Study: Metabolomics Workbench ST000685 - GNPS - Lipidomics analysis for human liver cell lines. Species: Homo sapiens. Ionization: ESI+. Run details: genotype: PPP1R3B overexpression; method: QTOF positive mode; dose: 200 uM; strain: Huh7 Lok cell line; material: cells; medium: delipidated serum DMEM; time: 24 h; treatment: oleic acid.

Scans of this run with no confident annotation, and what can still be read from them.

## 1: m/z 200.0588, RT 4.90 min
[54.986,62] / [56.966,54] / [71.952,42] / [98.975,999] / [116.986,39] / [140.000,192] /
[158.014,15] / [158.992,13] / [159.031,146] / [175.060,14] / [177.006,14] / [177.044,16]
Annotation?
Probably not a sample metabolite as such: calcium adduct ion, CaC7H14NO3+. Estimated probability 0.58.

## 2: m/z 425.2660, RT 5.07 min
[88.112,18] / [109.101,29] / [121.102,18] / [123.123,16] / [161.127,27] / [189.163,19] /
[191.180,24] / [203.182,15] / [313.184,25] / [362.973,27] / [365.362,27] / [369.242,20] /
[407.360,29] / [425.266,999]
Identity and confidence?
By mass alone: 109.101 C8H13+, 88.112 C5H14N+.

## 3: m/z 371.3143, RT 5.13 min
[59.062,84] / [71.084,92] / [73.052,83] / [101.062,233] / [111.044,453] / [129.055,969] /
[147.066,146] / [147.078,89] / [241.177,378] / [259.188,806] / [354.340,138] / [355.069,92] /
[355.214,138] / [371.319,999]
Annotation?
Formula candidates: C22H43O4+, score 0.47. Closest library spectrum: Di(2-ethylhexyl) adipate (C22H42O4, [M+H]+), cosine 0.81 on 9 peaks; too weak to name it.
